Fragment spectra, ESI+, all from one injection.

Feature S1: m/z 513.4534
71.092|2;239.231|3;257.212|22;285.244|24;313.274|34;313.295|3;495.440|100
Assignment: Tentative composition C31H61O5+. Retention 6.6 min.
Peak formulas, by exact mass: 495.440 = C31H59O4+ | 313.274 = C19H37O3+ | 285.244 = C17H33O3+ | 257.212 = C15H29O3+

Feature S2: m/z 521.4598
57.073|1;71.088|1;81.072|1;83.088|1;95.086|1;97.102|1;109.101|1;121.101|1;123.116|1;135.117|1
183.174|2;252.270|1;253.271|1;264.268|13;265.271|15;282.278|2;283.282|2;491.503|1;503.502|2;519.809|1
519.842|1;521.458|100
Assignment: Tentative composition C33H61O4+. This ion alone may not settle the call. Retention 6.8 min.

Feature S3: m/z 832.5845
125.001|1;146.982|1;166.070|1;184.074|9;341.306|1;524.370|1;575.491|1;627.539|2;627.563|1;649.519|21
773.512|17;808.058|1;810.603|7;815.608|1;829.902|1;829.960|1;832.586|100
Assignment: Probably PC 38:4, C46H84NO8P, as [M+Na]+. This ion alone may not settle the call. Confidence 0.89. Retention 6.7 min.
Peak formulas, by exact mass: 832.586 = C46H84NNaO8P+ (precursor) | 773.512 = C43H75NaO8P+ | 341.306 = C21H41O3+ | 146.982 = C2H5NaO4P+

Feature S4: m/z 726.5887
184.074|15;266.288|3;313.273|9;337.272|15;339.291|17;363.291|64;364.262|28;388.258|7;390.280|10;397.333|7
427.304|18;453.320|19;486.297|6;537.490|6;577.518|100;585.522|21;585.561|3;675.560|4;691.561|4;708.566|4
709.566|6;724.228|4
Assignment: Tentative composition C42H80NO8+. Confidence 0.58. Retention 6.9 min.
Peak formulas, by exact mass: 709.566 = C42H77O8+ | 585.522 = C39H69O3+ | 577.518 = C37H69O4+ | 537.490 = C34H65O4+ | 453.320 = C26H45O6+ | 427.304 = C24H43O6+ | 397.333 = C24H45O4+ | 390.280 = C27H36NO+ | 363.291 = C23H39O3+ | 339.291 = C21H39O3+ | 313.273 = C19H37O3+ | 184.074 = C9H12O4+•

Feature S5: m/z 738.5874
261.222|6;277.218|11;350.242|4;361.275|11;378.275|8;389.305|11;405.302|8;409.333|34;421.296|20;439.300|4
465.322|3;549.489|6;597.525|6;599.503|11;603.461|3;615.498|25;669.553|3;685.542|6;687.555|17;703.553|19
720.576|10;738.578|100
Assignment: Losses from the precursor: H2O to 720.576, H2O + NH3 to 703.553. Retention 6.7 min.

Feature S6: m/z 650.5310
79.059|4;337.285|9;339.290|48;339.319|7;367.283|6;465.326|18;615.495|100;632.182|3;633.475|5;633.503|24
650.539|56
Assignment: Losses from the precursor: NH3 to 633.503, H2O + NH3 to 615.495. Retention 6.8 min.

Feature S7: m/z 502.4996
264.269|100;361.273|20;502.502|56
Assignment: Tentative composition C34H64NO+. Confidence 0.73. Retention 6.7 min.
Peak formulas, by exact mass: 502.502 = C34H64NO+ (precursor) | 264.269 = C18H34N+

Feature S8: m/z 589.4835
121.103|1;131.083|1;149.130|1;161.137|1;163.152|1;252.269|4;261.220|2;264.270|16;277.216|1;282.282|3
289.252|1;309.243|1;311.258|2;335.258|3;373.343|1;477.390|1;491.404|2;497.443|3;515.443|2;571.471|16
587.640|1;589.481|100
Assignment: Tentative composition C37H65O5+. Retention 6.7 min.

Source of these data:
Study organism: Homo sapiens/Rattus norvegicus
Method: QTOF positive mode
Data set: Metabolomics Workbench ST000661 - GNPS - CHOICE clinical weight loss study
